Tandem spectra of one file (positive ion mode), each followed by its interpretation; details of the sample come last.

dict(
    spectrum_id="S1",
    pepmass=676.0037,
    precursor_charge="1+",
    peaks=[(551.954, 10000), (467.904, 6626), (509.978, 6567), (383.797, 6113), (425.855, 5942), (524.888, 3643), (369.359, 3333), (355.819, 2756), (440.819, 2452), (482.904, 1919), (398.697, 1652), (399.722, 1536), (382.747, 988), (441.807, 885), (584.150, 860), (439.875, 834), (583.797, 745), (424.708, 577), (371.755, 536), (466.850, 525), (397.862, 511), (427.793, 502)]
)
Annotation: Likely inorganic or metal-containing ion. Retention time: 47.2 min.

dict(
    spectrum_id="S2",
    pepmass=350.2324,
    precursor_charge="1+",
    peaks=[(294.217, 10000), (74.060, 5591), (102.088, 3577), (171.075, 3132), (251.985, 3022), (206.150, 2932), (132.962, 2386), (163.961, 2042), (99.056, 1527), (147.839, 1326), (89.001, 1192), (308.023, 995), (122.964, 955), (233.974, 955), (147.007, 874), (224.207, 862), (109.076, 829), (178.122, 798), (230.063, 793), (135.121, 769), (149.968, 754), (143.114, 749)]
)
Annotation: Tentative composition C20H32NO4+. Retention time: 47.2 min.
Annotated peaks: 74.060 C3H8NO+; 178.122 C11H16NO+; 294.217 C18H30O3+•

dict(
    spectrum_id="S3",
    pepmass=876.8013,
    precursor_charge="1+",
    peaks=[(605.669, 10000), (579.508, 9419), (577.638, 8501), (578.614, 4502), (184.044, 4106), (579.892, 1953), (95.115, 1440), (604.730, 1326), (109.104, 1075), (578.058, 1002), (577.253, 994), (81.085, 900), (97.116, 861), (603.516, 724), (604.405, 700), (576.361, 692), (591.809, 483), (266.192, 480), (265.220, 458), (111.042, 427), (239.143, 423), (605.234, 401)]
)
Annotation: Tentative composition C55H106NO6+. This scan alone may not settle the call. Some main peaks are unassigned, so the spectrum may be mixed. Retention time: 47.2 min.

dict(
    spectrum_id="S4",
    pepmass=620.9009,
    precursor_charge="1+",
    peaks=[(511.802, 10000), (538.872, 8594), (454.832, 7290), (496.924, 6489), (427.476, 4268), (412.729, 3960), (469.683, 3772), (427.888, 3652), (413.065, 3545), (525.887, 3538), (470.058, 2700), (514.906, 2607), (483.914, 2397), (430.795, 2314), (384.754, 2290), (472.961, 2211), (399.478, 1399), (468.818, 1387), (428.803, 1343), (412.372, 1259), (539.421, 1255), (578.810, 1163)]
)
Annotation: Likely inorganic or metal-containing ion. Retention time: 47.2 min.

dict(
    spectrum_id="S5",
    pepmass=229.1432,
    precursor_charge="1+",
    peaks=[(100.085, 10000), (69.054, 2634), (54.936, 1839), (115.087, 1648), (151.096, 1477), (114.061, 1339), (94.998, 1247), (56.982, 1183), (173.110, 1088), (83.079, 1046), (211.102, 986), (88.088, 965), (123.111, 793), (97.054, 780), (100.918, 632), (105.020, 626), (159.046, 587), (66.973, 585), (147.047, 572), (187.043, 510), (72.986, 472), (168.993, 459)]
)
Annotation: Neutral losses: C6H6 to 151.096. Retention time: 47.2 min.

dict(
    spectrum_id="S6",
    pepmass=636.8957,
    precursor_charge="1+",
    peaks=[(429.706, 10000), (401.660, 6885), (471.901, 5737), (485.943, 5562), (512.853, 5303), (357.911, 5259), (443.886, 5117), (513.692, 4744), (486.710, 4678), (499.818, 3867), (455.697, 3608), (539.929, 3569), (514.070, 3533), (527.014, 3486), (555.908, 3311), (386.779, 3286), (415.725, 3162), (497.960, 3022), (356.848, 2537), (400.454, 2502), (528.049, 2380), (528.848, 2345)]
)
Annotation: Likely inorganic or metal-containing ion. Retention time: 47.2 min.

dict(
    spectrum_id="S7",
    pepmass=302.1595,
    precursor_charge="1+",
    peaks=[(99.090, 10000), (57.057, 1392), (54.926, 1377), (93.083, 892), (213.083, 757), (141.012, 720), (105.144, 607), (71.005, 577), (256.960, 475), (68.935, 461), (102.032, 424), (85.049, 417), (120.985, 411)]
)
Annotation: The ion is C14H24NO6+. This scan alone may not settle the call. Retention time: 47.2 min.

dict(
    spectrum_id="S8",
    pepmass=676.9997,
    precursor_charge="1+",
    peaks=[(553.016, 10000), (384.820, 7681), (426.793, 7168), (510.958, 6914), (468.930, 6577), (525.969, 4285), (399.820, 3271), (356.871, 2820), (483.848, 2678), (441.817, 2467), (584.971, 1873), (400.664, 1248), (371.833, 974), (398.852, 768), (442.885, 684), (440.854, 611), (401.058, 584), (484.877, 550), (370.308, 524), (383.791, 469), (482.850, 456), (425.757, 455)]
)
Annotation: Likely inorganic or metal-containing ion. Retention time: 47.2 min.

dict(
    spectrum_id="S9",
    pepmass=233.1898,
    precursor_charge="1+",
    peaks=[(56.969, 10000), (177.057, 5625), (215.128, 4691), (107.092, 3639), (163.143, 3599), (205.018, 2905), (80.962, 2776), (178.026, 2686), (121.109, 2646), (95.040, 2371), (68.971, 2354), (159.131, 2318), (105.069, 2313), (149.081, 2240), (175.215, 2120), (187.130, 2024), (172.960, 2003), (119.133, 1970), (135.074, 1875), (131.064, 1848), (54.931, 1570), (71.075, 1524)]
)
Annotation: Unknown. Retention time: 47.2 min.

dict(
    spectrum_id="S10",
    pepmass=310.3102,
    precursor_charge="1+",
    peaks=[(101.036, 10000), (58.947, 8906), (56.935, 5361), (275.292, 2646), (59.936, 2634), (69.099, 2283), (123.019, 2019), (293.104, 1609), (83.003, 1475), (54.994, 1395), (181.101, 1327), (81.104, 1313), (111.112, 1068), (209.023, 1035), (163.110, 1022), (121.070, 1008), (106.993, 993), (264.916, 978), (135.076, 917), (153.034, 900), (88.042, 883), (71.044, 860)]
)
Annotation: Unknown. Retention time: 47.2 min.

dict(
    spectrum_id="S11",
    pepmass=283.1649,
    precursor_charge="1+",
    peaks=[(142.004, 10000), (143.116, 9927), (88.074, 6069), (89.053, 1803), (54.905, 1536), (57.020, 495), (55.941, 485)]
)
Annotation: Tentative composition C14H23N2O4+. This scan alone may not settle the call. Retention time: 47.2 min.

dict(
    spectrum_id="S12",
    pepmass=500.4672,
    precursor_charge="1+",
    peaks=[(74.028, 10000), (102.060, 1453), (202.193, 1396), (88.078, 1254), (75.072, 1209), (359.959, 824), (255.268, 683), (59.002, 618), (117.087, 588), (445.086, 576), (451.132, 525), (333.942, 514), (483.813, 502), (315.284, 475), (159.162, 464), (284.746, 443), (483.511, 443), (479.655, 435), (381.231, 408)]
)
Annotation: Tentative composition C30H62NO4+. Some main peaks are unassigned, so the spectrum may be mixed. Retention time: 47.2 min.

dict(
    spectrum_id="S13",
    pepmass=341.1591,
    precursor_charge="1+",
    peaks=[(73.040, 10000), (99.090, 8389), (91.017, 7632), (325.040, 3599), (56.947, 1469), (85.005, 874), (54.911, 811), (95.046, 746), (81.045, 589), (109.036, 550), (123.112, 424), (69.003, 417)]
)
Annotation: Unassigned. Retention time: 47.2 min.

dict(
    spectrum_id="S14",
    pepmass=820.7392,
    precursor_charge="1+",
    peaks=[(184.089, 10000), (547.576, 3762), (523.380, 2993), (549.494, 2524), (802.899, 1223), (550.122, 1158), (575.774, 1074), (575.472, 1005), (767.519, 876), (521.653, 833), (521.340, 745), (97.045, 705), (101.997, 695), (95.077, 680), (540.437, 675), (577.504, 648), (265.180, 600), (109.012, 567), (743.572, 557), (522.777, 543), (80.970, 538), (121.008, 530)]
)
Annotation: Tentative composition C51H98NO6+. Retention time: 47.2 min.

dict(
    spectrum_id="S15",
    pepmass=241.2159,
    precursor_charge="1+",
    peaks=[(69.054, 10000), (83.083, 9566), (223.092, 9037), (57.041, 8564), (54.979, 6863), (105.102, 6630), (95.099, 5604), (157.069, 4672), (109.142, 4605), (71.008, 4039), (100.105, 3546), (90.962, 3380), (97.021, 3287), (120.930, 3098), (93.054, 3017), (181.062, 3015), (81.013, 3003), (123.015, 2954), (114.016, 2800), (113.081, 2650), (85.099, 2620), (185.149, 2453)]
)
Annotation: Unassigned. Retention time: 47.2 min.

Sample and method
Source: Homo sapiens
Acquired on: Orbitrap Eclipse
Study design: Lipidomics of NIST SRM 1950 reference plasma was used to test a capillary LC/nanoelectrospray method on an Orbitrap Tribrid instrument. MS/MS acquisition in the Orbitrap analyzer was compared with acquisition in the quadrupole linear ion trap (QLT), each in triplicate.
Method: MS/MS in quadrupole linear ion trap
Material: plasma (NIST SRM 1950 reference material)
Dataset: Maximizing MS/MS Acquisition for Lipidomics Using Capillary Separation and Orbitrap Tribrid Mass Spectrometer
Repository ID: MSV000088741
